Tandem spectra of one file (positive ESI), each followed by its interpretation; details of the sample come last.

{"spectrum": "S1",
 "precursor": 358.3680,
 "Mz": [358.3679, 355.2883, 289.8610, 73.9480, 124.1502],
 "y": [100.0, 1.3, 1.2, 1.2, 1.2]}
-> Tentative composition C22H48NO2+. The spectrum may be mixed. It comes off at 273 s. Energy setting: 23.

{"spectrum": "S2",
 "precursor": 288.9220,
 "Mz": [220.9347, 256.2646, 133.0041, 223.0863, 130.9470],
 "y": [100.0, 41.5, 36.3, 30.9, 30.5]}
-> Reads as inorganic or metal-containing ion. A better scan would help confirm this. Confidence 0.78. It comes off at 274 s. Energy setting: 23.

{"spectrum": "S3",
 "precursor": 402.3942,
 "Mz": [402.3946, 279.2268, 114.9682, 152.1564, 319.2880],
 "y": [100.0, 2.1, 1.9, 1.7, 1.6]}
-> Tentative composition C24H52NO3+. A better scan would help confirm this. It comes off at 275 s. Energy setting: 23.

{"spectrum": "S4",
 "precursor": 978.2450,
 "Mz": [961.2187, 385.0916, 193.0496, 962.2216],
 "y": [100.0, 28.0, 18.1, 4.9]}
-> Likely O=C1OCCOC(=O)c2ccc(cc2)C(=O)OCCOC(=O)c2ccc(cc2)C(=O)OCCOC(=O)c2ccc(cc2)C(=O)OCCOC(=O)c2ccc(cc2)C(=O)OCCOC(=O)c2ccc1cc2 (C50H40O20, [M+NH4]+). Confidence 0.80. It comes off at 276 s. Energy setting: 23.
Possible structures for C50H40O20 [M+NH4]+ (probability): O=C1OCCOC(=O)c2ccc(cc2)C(=O)OCCOC(=O)c2ccc(cc2)C(=O)OCCOC(=O)c2ccc(cc2)C(=O)OCCOC(=O)c2ccc(cc2)C(=O)OCCOC(=O)c2ccc1cc2, p=0.80 | none of these, p=0.20
Fragment ions: 961.2187 C50H41O20+ | 385.0916 C20H17O8+ | 193.0496 C10H9O4+

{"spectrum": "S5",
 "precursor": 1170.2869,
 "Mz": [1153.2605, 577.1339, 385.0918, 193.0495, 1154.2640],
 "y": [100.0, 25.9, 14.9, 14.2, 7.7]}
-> Tentatively O=C1OCCOC(=O)c2ccc(cc2)C(=O)OCCOC(=O)c2ccc(cc2)C(=O)OCCOC(=O)c2ccc(cc2)C(=O)OCCOC(=O)c2ccc(cc2)C(=O)OCCOC(=O)c2ccc(cc2)C(=O)OCCOC(=O)c2ccc1cc2 (C60H48O24, [M+NH4]+). Confidence 0.67. It comes off at 276 s. Energy setting: 23.
Possible structures for C60H48O24 [M+NH4]+ (probability): O=C1OCCOC(=O)c2ccc(cc2)C(=O)OCCOC(=O)c2ccc(cc2)C(=O)OCCOC(=O)c2ccc(cc2)C(=O)OCCOC(=O)c2ccc(cc2)C(=O)OCCOC(=O)c2ccc(cc2)C(=O)OCCOC(=O)c2ccc1cc2, p=0.67 | none of these, p=0.33
Fragment ions: 1153.2605 C60H49O24+ | 385.0918 C20H17O8+ | 193.0495 C10H9O4+

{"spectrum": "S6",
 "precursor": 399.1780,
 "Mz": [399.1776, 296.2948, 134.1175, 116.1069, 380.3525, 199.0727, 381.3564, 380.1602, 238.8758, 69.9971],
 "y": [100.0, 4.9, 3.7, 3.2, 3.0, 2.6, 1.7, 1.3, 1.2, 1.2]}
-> Tentative composition C21H28NaO6+. This ion alone may not settle the call. It comes off at 278 s. Energy setting: 23.

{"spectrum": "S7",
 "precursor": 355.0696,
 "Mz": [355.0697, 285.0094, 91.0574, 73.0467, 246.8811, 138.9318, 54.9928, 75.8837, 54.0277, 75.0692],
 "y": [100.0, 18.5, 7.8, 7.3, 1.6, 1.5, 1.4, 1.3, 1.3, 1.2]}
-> Reads as siloxane background ion. Confidence 0.95. It comes off at 278 s. Energy setting: 23.

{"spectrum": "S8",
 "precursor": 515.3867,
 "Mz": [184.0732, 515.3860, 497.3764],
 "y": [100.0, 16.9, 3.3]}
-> Tentative formulas, best first: C28H55N2O4S+, score 0.15. It comes off at 279 s. Energy setting: 23.

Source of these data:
Organism or sample type: Homo sapiens
Instrument: Thermo Orbitrap Exploris 240
Strain: HFF-hTERT fibroblasts
Treatment: mock infection
Material: cultured fibroblast cells
Time: 48 hours post infection
Sample: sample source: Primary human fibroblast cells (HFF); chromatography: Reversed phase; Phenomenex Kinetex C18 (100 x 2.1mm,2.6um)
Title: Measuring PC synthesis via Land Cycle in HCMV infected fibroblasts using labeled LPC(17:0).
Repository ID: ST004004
